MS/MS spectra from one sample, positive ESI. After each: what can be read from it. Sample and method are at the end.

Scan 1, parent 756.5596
81.038|2
149.094|2
184.070|15 (C7H10N3O3+)
256.102|2 (C7H19N3O5P+)
256.248|2
512.317|2 (C26H47N3O5P+)
548.358|2
723.783|2
752.912|2
756.560|100 (C41H79N3O7P+ precursor)
Result: Tentatively the lipid SM 36:5;O3 (C41H75N2O7P, [M+NH4]+). This scan alone may not settle the call. (p = 0.69). Elutes at 11.8 min.

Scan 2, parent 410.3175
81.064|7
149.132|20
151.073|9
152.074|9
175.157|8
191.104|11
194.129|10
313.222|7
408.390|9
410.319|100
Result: Fragments with one fitting formula: 149.132 C11H17+. Elutes at 11.9 min.

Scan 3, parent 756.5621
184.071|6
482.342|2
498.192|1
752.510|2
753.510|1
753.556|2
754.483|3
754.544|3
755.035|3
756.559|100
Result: Tentative composition C41H79N3O7P+. This scan alone may not settle the call. Elutes at 11.9 min.

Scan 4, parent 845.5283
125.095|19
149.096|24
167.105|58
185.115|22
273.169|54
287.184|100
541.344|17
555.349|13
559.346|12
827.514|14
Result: Neutral losses: H2O to 827.514. Elutes at 11.9 min.

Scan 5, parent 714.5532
250.251|15 (C17H32N+)
262.252|100 (C18H32N+)
263.257|14
280.259|11
307.279|8
516.479|17 (C34H62NO2+)
534.484|31 (C34H64NO3+)
535.490|14
696.543|41 (C40H74NO8+)
697.543|19
Result: Tentatively the lipid HexCer 34:2;O3 (C40H75NO9, [M+H]+). (p = 0.59). Elutes at 11.9 min.

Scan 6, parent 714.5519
250.254|21 (C17H32N+)
262.252|100 (C18H32N+)
280.266|11
306.277|16 (C20H36NO+)
516.472|10 (C34H62NO2+)
517.481|10 (C31H65O5+)
534.485|48 (C34H64NO3+)
696.543|57 (C40H74NO8+)
697.545|35
698.541|11
Result: Tentatively the lipid HexCer 34:2;O3 (C40H75NO9, [M+H]+). (p = 0.58). Elutes at 12.0 min.

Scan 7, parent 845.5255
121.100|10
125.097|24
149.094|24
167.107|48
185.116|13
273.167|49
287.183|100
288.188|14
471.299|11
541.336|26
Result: Fragments with one fitting formula: 125.097 C8H13O+. Elutes at 12.0 min.

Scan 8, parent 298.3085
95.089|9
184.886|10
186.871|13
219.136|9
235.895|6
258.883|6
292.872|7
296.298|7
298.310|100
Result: Tentative composition C19H40NO+. Elutes at 12.0 min.

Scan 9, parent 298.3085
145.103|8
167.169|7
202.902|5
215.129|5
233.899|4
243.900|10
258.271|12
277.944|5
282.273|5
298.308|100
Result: Tentative composition C19H40NO+. Elutes at 12.0 min.

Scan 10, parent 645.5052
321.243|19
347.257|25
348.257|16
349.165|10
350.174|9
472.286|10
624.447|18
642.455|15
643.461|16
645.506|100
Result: Tentative composition C38H70NaO6+. Elutes at 12.0 min.

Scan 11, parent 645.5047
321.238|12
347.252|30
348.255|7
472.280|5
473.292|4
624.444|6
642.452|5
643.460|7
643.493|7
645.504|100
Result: Tentative composition C38H70NaO6+. Elutes at 12.0 min.

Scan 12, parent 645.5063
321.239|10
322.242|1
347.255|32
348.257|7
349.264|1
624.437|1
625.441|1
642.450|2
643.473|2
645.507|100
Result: Tentative composition C38H70NaO6+. (p = 0.76). Elutes at 12.1 min.
Candidates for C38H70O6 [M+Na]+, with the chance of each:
0.16 CCCCCCCCC1OC1CCCCCCCC(=O)OCCOC(=O)CCCCCCCC1OC1CCCCCCCC
0.14 CCCCCCC(O)CC=CCCCCCCCC(=O)OCCOC(=O)CCCCCCCC=CCC(O)CCCCCC
0.70 not listed

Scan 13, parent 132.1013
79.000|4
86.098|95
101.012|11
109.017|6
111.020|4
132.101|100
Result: Ion formula C6H14NO2+; adduct and structure open. Elutes at 12.1 min.

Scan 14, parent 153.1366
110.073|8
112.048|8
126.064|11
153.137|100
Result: Tentative composition C9H17N2+. This scan alone may not settle the call. Elutes at 12.1 min.

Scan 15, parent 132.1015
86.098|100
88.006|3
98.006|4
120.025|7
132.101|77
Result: Ion formula C6H14NO2+; adduct and structure open. Elutes at 12.1 min.

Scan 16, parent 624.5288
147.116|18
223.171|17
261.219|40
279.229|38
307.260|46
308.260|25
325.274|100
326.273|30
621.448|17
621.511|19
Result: Fragments with one fitting formula: 147.116 C11H15+. Elutes at 12.1 min.

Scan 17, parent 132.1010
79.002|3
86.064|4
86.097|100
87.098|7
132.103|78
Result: Fragments with one fitting formula: 86.097 C5H12N+. Candidate ion formulas, none certain: C6H14NO2+, score 0.58. If right, neutral C6H13NO2, [M+H]+. Elutes at 12.1 min.

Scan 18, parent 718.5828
282.277|16 (C18H36NO+)
284.294|11 (C18H38NO+)
300.289|13 (C18H38NO2+)
536.503|37 (C34H66NO3+)
538.519|41 (C34H68NO3+)
539.523|14
554.516|57 (C34H68NO4+)
555.514|19 (C38H67O2+)
556.529|100 (C34H70NO4+)
557.532|41
Result: Likely formula C40H79NO9 ([M+H]+, ion C40H80NO9+). (p = 0.79). Elutes at 12.1 min.

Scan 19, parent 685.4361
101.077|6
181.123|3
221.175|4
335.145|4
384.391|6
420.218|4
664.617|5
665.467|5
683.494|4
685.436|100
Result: Ion formula C42H63NaO4P+; adduct and structure open. This ion alone may not settle the call. Elutes at 12.1 min.

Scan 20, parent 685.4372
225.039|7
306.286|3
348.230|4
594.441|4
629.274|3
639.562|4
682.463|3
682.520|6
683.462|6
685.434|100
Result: Ion formula C42H63NaO4P+; adduct and structure open. This ion alone may not settle the call. Elutes at 12.1 min.

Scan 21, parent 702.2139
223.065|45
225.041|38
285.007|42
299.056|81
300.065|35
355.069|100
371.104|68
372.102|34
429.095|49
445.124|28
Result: Reads as siloxane background ion. This scan alone may not settle the call. (p = 0.93). Elutes at 12.2 min.

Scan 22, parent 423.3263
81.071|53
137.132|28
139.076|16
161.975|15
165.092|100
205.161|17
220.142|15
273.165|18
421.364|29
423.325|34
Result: Tentative composition C29H43O2+. Elutes at 12.2 min.

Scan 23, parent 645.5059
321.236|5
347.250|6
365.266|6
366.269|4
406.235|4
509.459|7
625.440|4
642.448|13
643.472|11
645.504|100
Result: Tentative composition C40H69O6+. This scan alone may not settle the call. Elutes at 12.3 min.

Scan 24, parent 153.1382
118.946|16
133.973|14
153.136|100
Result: Tentative composition C9H17N2+. This scan alone may not settle the call. Elutes at 12.3 min.

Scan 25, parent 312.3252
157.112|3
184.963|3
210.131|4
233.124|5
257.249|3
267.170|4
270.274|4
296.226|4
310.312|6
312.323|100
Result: Tentative composition C20H42NO+. This scan alone may not settle the call. Elutes at 12.3 min.

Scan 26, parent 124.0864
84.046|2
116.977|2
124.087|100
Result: Tentative composition C6H10N3+. This scan alone may not settle the call. Elutes at 12.3 min.

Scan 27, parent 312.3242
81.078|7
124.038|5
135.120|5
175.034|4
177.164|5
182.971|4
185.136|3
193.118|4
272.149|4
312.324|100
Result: Tentative composition C20H42NO+. This scan alone may not settle the call. Elutes at 12.3 min.

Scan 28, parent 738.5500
184.079|2 (C5H14NO6+)
293.204|2 (C16H30NaO3+)
306.278|5 (C20H36NO+)
348.214|3
484.331|3
735.486|6
735.549|2
736.495|3
736.532|2
738.548|100 (C40H77NNaO9+ precursor)
Result: Ion formula C40H77NNaO9+; adduct and structure open. Likely class: Sphingolipids. This ion alone may not settle the call. (p = 0.96). Elutes at 12.4 min.

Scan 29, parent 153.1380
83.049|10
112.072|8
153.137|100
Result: Tentative composition C9H17N2+. This scan alone may not settle the call. Elutes at 12.4 min.

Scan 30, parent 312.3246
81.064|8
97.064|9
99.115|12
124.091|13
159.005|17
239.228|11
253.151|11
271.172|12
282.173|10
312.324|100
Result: Tentative composition C20H42NO+. This scan alone may not settle the call. Elutes at 12.4 min.

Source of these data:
Organism or sample type: Mus musculus
Mass spectrometer: maXis
Preparation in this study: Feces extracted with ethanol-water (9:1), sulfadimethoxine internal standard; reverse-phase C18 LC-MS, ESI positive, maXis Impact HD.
Sample metadata: antibiotics: none; health: no IgA; treatment: normal chow diet; genotype: Iga knockout; extract: ethanol-water (9:1); method: reverse phase C18, ESI positive, maXis Impact HD; strain: C57Bl/6; time: 2 months; material: feces
Dataset: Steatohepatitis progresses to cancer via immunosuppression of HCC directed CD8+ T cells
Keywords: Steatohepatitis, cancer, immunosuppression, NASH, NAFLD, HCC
